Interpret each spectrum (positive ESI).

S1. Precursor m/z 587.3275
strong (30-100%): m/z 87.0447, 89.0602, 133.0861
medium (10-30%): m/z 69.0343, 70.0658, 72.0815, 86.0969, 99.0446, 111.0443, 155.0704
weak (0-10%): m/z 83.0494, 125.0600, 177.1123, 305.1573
Low-mass fragments fit 155.0704 C8H11O3+, 133.0861 C6H13O3+, 125.0600 C7H9O2+, 111.0443 C6H7O2+, 99.0446 C5H7O2+, 89.0602 C4H9O2+, 87.0447 C4H7O2+, 86.0969 C5H12N+, 83.0494 C5H7O+, 72.0815 C4H10N+, 70.0658 C4H8N+. Often a marker: 133.0861 (polyethylene glycol unit), 89.0602 (polyethylene glycol unit), 86.0969 (leucine or isoleucine immonium); isomers are possible. tR 163 s.

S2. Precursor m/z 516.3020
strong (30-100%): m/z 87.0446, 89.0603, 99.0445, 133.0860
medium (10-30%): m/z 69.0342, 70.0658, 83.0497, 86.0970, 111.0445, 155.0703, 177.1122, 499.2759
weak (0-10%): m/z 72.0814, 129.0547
Tentative composition C22H46NO12+. tR 153 s.
Assigned peaks: 69.0342 C4H5O+ | 83.0497 C5H7O+ | 87.0446 C4H7O2+ | 89.0603 C4H9O2+ | 99.0445 C5H7O2+ | 111.0445 C6H7O2+ | 129.0547 C6H9O3+ | 133.0860 C6H13O3+ | 155.0703 C8H11O3+ | 177.1122 C8H17O4+ | 499.2759 C22H43O12+ (loss of NH3)

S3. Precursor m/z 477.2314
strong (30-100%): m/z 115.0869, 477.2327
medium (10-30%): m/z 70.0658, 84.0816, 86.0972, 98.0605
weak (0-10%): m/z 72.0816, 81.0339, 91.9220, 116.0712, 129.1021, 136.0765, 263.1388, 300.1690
Low-mass fragments fit 136.0765 C8H10NO+, 129.1021 C6H13N2O+, 116.0712 C5H10NO2+, 115.0869 C5H11N2O+, 98.0605 C5H8NO+, 81.0339 C5H5O+, 70.0658 C4H8N+. Often a marker: 70.0658 (proline immonium); isomers are possible. tR 146 s.

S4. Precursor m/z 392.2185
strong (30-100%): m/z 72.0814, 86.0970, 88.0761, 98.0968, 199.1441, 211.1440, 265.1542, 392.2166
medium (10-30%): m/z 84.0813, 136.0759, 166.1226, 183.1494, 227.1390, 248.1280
Tentative composition C20H30N3O5+. A better scan would help confirm this. tR 157 s.
Assigned peaks: 72.0814 C4H10N+ | 84.0813 C5H10N+ | 86.0970 C5H12N+ | 88.0761 C4H10NO+ | 98.0968 C6H12N+ | 136.0759 C8H10NO+ | 166.1226 C10H16NO+ | 183.1494 C10H19N2O+ | 199.1441 C10H19N2O2+ | 211.1440 C11H19N2O2+ | 227.1390 C11H19N2O3+ | 248.1280 C14H18NO3+ | 265.1542 C14H21N2O3+ | 392.2166 precursor

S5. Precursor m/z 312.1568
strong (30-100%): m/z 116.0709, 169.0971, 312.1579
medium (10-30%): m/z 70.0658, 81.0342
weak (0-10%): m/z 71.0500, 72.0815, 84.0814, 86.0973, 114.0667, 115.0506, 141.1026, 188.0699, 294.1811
Low-mass fragments fit 169.0971 C8H13N2O2+, 116.0709 C5H10NO2+, 115.0506 C4H7N2O2+, 114.0667 C4H8N3O+, 84.0814 C5H10N+, 81.0342 C5H5O+, 70.0658 C4H8N+. Often a marker: 70.0658 (proline immonium); isomers are possible. tR 156 s.

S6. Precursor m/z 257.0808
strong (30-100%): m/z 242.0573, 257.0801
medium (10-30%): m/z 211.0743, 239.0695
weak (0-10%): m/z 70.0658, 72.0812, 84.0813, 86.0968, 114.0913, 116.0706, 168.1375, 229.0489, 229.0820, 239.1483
Low-mass fragments fit 116.0706 C5H10NO2+, 114.0913 C6H12NO+, 86.0968 C5H12N+, 84.0813 C5H10N+, 72.0812 C4H10N+, 70.0658 C4H8N+. tR 155 s.

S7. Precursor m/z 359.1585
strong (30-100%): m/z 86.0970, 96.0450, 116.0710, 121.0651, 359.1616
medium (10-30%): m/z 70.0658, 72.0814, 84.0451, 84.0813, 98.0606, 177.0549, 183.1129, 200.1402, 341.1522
Low-mass fragments fit 121.0651 C8H9O+, 116.0710 C5H10NO2+, 98.0606 C5H8NO+, 96.0450 C5H6NO+, 86.0970 C5H12N+, 84.0813 C5H10N+, 84.0451 C4H6NO+, 72.0814 C4H10N+, 70.0658 C4H8N+. Often a marker: 86.0970 (leucine or isoleucine immonium), 84.0813 (lysine or pipecolate immonium), 84.0451 (glutamate or glutamine fragment); isomers are possible. tR 155 s.

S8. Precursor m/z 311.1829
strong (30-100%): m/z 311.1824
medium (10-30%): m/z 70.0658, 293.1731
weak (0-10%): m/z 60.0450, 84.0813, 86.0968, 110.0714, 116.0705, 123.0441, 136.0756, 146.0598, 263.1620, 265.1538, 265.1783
Neutral losses: H2O to 293.1731, CH2O2 to 265.1783. Tentative formulas, best first: C13H23N6O3+ 0.73. If right, neutral C13H22N6O3, [M+H]+. Under C13H23N6O3+: assigned ions: 293.1731 C13H21N6O2+, 265.1783 C12H21N6O+, 263.1620 C12H19N6O+, 146.0598 C9H8NO+, 136.0756 C8H10NO+, 123.0441 C7H7O2+, 116.0705 C5H10NO2+, 110.0714 C5H8N3+, 86.0968 C5H12N+, 84.0813 C5H10N+, 70.0658 C4H8N+, 60.0450 C2H6NO+. tR 147 s.

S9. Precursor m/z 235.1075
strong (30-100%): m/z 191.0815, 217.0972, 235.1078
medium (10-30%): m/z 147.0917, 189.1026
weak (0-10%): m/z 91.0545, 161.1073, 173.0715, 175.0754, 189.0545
Tentatively 4-(2-hydroxyethyl)-6,7-dimethyl-1H-quinoxaline-2,3-dione, Cc1cc2[nH]c(=O)c(=O)n(CCO)c2cc1C (C12H14N2O3, [M+H]+). tR 159 s.
Assigned peaks: 147.0917 C9H11N2+ (loss of C3H4O3) | 161.1073 C10H13N2+ (loss of C2H2O3) | 173.0715 C10H9N2O+ (loss of C2H6O2) | 189.1026 C11H13N2O+ (loss of CH2O2) | 191.0815 C10H11N2O2+ (loss of C2H4O) | 217.0972 C12H13N2O2+ (loss of H2O) | 235.1078 precursor
Chance of each structure for C12H14N2O3 [M+H]+: 0.58 4-(2-hydroxyethyl)-6,7-dimethyl-1H-quinoxaline-2,3-dione, Cc1cc2[nH]c(=O)c(=O)n(CCO)c2cc1C | 0.42 other

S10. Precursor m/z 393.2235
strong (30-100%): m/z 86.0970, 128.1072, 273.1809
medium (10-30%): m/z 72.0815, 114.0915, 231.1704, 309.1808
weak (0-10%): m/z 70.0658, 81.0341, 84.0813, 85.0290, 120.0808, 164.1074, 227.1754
Ion C17H33N2O8+, likely [M+H]+ of C17H32N2O8; structure open. Likely class: Carboxylic acids and derivatives. tR 151 s.
Assigned peaks: 70.0658 C4H8N+ | 72.0815 C4H10N+ | 81.0341 C5H5O+ | 84.0813 C5H10N+ | 85.0290 C4H5O2+ | 86.0970 C5H12N+ | 114.0915 C6H12NO+ | 120.0808 C8H10N+ | 128.1072 C7H14NO+ | 164.1074 C10H14NO+ | 227.1754 C12H23N2O2+ | 231.1704 C11H23N2O3+ | 273.1809 C13H25N2O4+ | 309.1808 C16H25N2O4+ (loss of CH8O4)

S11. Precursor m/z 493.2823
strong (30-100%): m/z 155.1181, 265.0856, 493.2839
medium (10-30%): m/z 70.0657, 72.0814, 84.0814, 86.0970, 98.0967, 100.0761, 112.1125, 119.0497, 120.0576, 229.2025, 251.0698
Tentatively O=C1C2c3cc(ccc3OC2c2ccc(O)cc2)C2CC(O)=NCCCN1CCCCNCCCN2 or a related isomer (C28H36N4O4, [M+H]+). Likely class: 2-arylbenzofuran flavonoids. tR 151 s.
Assigned peaks: 70.0657 C4H8N+ | 72.0814 C4H10N+ | 84.0814 C5H10N+ | 86.0970 C5H12N+ | 98.0967 C6H12N+ | 100.0761 C5H10NO+ | 112.1125 C7H14N+ | 119.0497 C8H7O+ | 120.0576 C8H8O+• | 155.1181 C8H15N2O+ | 229.2025 C11H25N4O+ | 251.0698 C16H11O3+ | 265.0856 C17H13O3+ | 493.2839 precursor
Chance of each structure for C28H36N4O4 [M+H]+: 0.37 O=C1C2c3cc(ccc3OC2c2ccc(O)cc2)C2CC(O)=NCCCN1CCCCNCCCN2 | 0.08 O=C1CC2NCCCCNCCCN(CCCN1)C(=O)C1c3cc2ccc3OC1c1ccc(O)cc1 | 0.08 O=C1CC2NCCCNCCCCN(CCCN1)C(=O)C=Cc1ccc(O)c(c1)Oc1ccc2cc1 | 0.06 O=C1CC2NCCCNCCCCN(CCCN1)C(=O)C1c3c(cccc32)OC1c1ccc(O)cc1 | 0.41 other

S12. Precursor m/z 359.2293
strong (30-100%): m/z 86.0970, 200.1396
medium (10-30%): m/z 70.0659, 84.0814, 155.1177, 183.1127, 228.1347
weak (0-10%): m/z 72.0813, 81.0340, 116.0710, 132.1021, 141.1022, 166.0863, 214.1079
Tentatively Asn-Ile-Leu, CCC(C)C(NC(=O)C(N)CC(N)=O)C(=O)NC(CC(C)C)C(=O)O or a related isomer (C16H30N4O5, [M+H]+). Likely class: Polypeptides. tR 149 s.
Assigned peaks: 70.0659 C4H8N+ | 72.0813 C4H10N+ | 81.0340 C5H5O+ | 84.0814 C5H10N+ | 86.0970 C5H12N+ | 116.0710 C5H10NO2+ | 132.1021 C6H14NO2+ | 141.1022 C7H13N2O+ | 155.1177 C8H15N2O+ | 166.0863 C9H12NO2+ | 183.1127 C9H15N2O2+ | 200.1396 C9H18N3O2+ | 214.1079 C10H16NO4+ | 228.1347 C10H18N3O3+

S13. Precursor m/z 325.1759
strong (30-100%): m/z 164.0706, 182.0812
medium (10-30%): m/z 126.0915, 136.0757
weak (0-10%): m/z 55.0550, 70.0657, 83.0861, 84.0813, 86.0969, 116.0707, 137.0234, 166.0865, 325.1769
Tentative composition C16H25N2O5+. The call may need more than this one scan. tR 158 s.
Assigned peaks: 83.0861 C6H11+ | 126.0915 C7H12NO+ | 136.0757 C8H10NO+ | 137.0234 C7H5O3+ | 164.0706 C9H10NO2+ | 182.0812 C9H12NO3+ | 325.1769 precursor

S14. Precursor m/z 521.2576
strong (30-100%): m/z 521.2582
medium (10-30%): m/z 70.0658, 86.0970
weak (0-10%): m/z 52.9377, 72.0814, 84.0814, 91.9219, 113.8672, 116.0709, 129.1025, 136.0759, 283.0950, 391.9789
Tentative composition C23H38N4NaO8+. This ion alone may not settle the call. tR 154 s.
Assigned peaks: 70.0658 C4H8N+ | 72.0814 C4H10N+ | 84.0814 C5H10N+ | 86.0970 C5H12N+ | 116.0709 C5H10NO2+ | 129.1025 C6H13N2O+ | 136.0759 C8H10NO+ | 521.2582 precursor

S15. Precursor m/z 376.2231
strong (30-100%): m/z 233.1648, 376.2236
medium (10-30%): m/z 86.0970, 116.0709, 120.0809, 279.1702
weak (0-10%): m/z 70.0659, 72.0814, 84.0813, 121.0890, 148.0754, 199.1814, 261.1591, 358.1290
Ion C20H30N3O4+, likely [M+H]+ of C20H29N3O4; structure open. tR 154 s.
Assigned peaks: 70.0659 C4H8N+ | 84.0813 C5H10N+ | 86.0970 C5H12N+ | 116.0709 C5H10NO2+ | 120.0809 C8H10N+ | 148.0754 C9H10NO+ | 233.1648 C14H21N2O+ | 261.1591 C15H21N2O2+ | 279.1702 C15H23N2O3+ (loss of C5H7NO) | 376.2236 precursor
Chance of each structure for C20H29N3O4 [M+H]+: 0.05 Phe-Ile-Pro, CCC(C)C(NC(=O)C(N)Cc1ccccc1)C(=O)N1CCCC1C(=O)O | 0.04 Leu-Phe-Pro, CC(C)CC(N)C(=O)NC(Cc1ccccc1)C(=O)N1CCCC1C(=O)O | 0.04 Phe-Leu-Pro, CC(C)CC(NC(=O)C(N)Cc1ccccc1)C(=O)N1CCCC1C(=O)O | 0.04 Ile-Phe-Pro, CCC(C)C(N)C(=O)NC(Cc1ccccc1)C(=O)N1CCCC1C(=O)O | 0.83 other

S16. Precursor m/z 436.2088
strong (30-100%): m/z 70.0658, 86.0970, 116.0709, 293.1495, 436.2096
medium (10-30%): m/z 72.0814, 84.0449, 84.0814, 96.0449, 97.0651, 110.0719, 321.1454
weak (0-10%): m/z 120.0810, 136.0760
Low-mass fragments fit 136.0760 C8H10NO+, 120.0810 C8H10N+, 116.0709 C5H10NO2+, 97.0651 C6H9O+, 96.0449 C5H6NO+, 86.0970 C5H12N+, 84.0814 C5H10N+, 84.0449 C4H6NO+, 72.0814 C4H10N+, 70.0658 C4H8N+. Often a marker: 86.0970 (leucine or isoleucine immonium), 84.0814 (lysine or pipecolate immonium), 84.0449 (glutamate or glutamine fragment); isomers are possible. tR 148 s.

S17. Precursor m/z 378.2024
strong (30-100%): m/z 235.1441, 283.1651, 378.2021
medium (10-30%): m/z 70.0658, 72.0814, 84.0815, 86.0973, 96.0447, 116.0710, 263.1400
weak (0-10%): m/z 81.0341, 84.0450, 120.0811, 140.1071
Tentative composition C19H28N3O5+. Likely class: Carboxylic acids and derivatives. tR 154 s.
Assigned peaks: 70.0658 C4H8N+ | 72.0814 C4H10N+ | 81.0341 C5H5O+ | 84.0450 C4H6NO+ | 84.0815 C5H10N+ | 86.0973 C5H12N+ | 96.0447 C5H6NO+ | 116.0710 C5H10NO2+ | 120.0811 C8H10N+ | 140.1071 C8H14NO+ | 235.1441 C13H19N2O2+ | 263.1400 C14H19N2O3+ | 283.1651 C14H23N2O4+ (loss of C5H5NO) | 378.2021 precursor

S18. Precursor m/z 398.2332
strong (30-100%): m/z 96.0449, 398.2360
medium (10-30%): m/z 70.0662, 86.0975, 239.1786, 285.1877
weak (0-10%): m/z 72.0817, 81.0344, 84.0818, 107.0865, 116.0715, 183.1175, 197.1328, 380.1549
Low-mass fragments fit 96.0449 C5H6NO+. tR 162 s.

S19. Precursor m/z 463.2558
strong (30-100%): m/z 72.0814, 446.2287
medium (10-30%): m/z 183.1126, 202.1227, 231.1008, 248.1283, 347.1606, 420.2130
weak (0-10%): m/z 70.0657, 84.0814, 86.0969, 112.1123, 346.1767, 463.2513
Ion C23H35N4O6+, likely [M+H]+ of C23H34N4O6; structure open. tR 161 s.
Assigned peaks: 70.0657 C4H8N+ | 72.0814 C4H10N+ | 84.0814 C5H10N+ | 86.0969 C5H12N+ | 112.1123 C7H14N+ | 183.1126 C9H15N2O2+ | 202.1227 C13H16NO+ | 231.1008 C12H13N3O2+• | 248.1283 C14H18NO3+ | 346.1767 C18H24N3O4+ | 347.1606 C18H23N2O5+ | 420.2130 C21H30N3O6+ (loss of C2H5N) | 446.2287 C23H32N3O6+ (loss of NH3) | 463.2513 precursor

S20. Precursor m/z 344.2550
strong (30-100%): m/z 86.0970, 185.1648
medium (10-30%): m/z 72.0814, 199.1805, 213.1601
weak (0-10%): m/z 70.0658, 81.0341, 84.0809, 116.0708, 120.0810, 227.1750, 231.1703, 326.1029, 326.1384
Tentatively Val-Leu-Ile, CCC(C)C(NC(=O)C(CC(C)C)NC(=O)C(N)C(C)C)C(=O)O or a related isomer (C17H33N3O4, [M+H]+). Likely class: Polypeptides. tR 157 s.
Assigned peaks: 70.0658 C4H8N+ | 72.0814 C4H10N+ | 81.0341 C5H5O+ | 84.0809 C5H10N+ | 86.0970 C5H12N+ | 116.0708 C5H10NO2+ | 120.0810 C8H10N+ | 185.1648 C10H21N2O+ | 199.1805 C11H23N2O+ | 213.1601 C11H21N2O2+ | 227.1750 C12H23N2O2+ | 231.1703 C11H23N2O3+

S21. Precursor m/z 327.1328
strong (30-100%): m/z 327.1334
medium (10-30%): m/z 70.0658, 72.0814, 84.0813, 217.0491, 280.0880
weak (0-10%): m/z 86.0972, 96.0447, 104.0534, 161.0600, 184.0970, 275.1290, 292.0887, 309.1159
Low-mass fragments fit 96.0447 C5H6NO+, 86.0972 C5H12N+, 84.0813 C5H10N+, 72.0814 C4H10N+, 70.0658 C4H8N+. Often a marker: 86.0972 (leucine or isoleucine immonium), 84.0813 (lysine or pipecolate immonium), 70.0658 (proline immonium); isomers are possible. tR 154 s.

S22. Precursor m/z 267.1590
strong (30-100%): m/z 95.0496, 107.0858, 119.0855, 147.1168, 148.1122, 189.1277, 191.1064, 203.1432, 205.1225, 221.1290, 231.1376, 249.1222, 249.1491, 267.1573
Neutral losses: H2O to 249.1491, 2 H2O to 231.1376, CH2O2 + H2O to 203.1432. Low-mass fragments fit 148.1122 C10H14N+, 147.1168 C11H15+, 119.0855 C9H11+, 107.0858 C8H11+, 95.0496 C6H7O+. tR 157 s.

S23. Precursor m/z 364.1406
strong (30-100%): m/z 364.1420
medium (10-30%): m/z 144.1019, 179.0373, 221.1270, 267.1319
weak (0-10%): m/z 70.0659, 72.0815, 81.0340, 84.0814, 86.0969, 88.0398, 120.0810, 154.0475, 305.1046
Ion C18H23ClN3O3+, likely [M+H]+ of C18H22ClN3O3; structure open. A better scan would help confirm this. tR 162 s.
Assigned peaks: 70.0659 C4H8N+ | 72.0815 C4H10N+ | 81.0340 C5H5O+ | 84.0814 C5H10N+ | 86.0969 C5H12N+ | 88.0398 C3H6NO2+ | 120.0810 C8H10N+ | 144.1019 C7H14NO2+ | 179.0373 C9H8ClN2+ | 305.1046 C16H18ClN2O2+ (loss of C2H5NO) | 364.1420 precursor
Chance of each structure for C18H22ClN3O3 [M+H]+: 0.17 CC(=O)N(CCCC(C)Nc1ccnc2cc(Cl)ccc12)CC(=O)O (in silico) | 0.83 other

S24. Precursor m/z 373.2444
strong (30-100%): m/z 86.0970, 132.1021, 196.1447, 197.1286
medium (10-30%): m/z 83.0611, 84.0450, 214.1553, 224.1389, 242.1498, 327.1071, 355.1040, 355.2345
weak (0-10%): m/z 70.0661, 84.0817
Tentatively Gln-Leu-Ile, CCC(C)C(NC(=O)C(CC(C)C)NC(=O)C(N)CCC(N)=O)C(=O)O or a related isomer (C17H32N4O5, [M+H]+). tR 150 s.
Assigned peaks: 70.0661 C4H8N+ | 83.0611 C4H7N2+ | 84.0450 C4H6NO+ | 84.0817 C5H10N+ | 86.0970 C5H12N+ | 132.1021 C6H14NO2+ | 196.1447 C10H18N3O+ | 197.1286 C10H17N2O2+ | 214.1553 C10H20N3O2+ | 224.1389 C11H18N3O2+ | 242.1498 C11H20N3O3+ | 355.2345 C17H31N4O4+ (loss of H2O)
Chance of each structure for C17H32N4O5 [M+H]+: 0.08 Gln-Ile-Leu, CCC(C)C(NC(=O)C(N)CCC(N)=O)C(=O)NC(CC(C)C)C(=O)O | 0.05 Gln-Leu-Ile, CCC(C)C(NC(=O)C(CC(C)C)NC(=O)C(N)CCC(N)=O)C(=O)O | 0.05 Gln-Leu-Leu, CC(C)CC(NC(=O)C(CC(C)C)NC(=O)C(N)CCC(N)=O)C(=O)O | 0.82 other

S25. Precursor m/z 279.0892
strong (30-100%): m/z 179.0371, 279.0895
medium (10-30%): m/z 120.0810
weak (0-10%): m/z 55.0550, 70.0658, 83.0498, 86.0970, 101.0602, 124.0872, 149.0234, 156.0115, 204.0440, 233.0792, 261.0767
Tentative formulas, best first: C14H16ClN2O2+ 0.86; C13H16N2O3P+ 0.13. If right, neutral C14H15ClN2O2, [M+H]+. Under C14H16ClN2O2+: main product ions: 179.0371 C9H8ClN2+, 120.0810 C8H10N+, 101.0602 C5H9O2+, 86.0970 C5H12N+, 83.0498 C5H7O+, 70.0658 C4H8N+, 55.0550 C4H7+. tR 157 s.

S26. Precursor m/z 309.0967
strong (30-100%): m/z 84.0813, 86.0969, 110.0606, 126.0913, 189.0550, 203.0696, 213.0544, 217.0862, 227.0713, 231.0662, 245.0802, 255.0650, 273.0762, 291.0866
Neutral losses: H2O to 291.0866, 2 H2O to 273.0762, 3 H2O to 255.0650, CH2O2 + H2O to 245.0802. Low-mass fragments fit 126.0913 C7H12NO+, 110.0606 C6H8NO+, 86.0969 C5H12N+, 84.0813 C5H10N+. Often a marker: 86.0969 (leucine or isoleucine immonium), 84.0813 (lysine or pipecolate immonium); isomers are possible. tR 163 s.

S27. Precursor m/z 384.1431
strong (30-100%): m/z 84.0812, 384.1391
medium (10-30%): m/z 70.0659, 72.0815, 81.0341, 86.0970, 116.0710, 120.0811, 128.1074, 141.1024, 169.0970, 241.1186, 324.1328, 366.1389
Low-mass fragments fit 141.1024 C7H13N2O+, 128.1074 C7H14NO+, 120.0811 C8H10N+, 116.0710 C5H10NO2+, 86.0970 C5H12N+, 84.0812 C5H10N+, 81.0341 C5H5O+, 72.0815 C4H10N+, 70.0659 C4H8N+. Often a marker: 120.0811 (phenylalanine immonium), 86.0970 (leucine or isoleucine immonium), 84.0812 (lysine or pipecolate immonium); isomers are possible. tR 149 s.

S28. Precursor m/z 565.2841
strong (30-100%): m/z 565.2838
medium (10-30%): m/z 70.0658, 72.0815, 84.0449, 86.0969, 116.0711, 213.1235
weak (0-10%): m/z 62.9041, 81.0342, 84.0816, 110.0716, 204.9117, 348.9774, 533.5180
Low-mass fragments fit 116.0711 C5H10NO2+, 110.0716 C5H8N3+, 86.0969 C5H12N+, 84.0449 C4H6NO+, 81.0342 C5H5O+, 70.0658 C4H8N+. Often a marker: 110.0716 (histidine immonium), 86.0969 (leucine or isoleucine immonium), 84.0449 (glutamate or glutamine fragment); isomers are possible. tR 159 s.

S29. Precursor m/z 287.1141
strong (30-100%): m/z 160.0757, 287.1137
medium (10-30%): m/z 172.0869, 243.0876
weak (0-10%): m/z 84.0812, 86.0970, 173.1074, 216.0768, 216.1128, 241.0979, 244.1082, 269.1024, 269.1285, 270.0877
Tentatively 10-(2-hydroxyethyl)-7,8-dimethylbenzo[g]pteridine-2,4-dione, Cc1cc2nc3c(=O)[nH]c(=O)nc-3n(CCO)c2cc1C (C14H14N4O3, [M+H]+). tR 152 s.
Assigned peaks: 84.0812 C5H10N+ | 160.0757 C10H10NO+ | 172.0869 C10H10N3+ | 173.1074 C11H13N2+ | 216.0768 C11H10N3O2+ (loss of C3H5NO) | 216.1128 C12H14N3O+ (loss of C2HNO2) | 243.0876 C12H11N4O2+ (loss of C2H4O) | 244.1082 C13H14N3O2+ (loss of HNCO) | 270.0877 C14H12N3O3+ (loss of NH3) | 287.1137 precursor
Chance of each structure for C14H14N4O3 [M+H]+: 0.60 10-(2-hydroxyethyl)-7,8-dimethylbenzo[g]pteridine-2,4-dione, Cc1cc2nc3c(=O)[nH]c(=O)nc-3n(CCO)c2cc1C | 0.40 other

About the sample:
Organism: Homo sapiens
Mass spectrometer: Q Exactive
Study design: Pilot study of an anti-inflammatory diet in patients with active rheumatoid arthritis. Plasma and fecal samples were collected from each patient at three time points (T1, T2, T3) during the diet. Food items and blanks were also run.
Sample metadata: extract: methanol-water (1:1); method: C18 reverse phase, ESI positive, Q Exactive; material: feces; time: visit T1; clinical group: rheumatoid arthritis; treatment: anti-inflammatory diet
Project: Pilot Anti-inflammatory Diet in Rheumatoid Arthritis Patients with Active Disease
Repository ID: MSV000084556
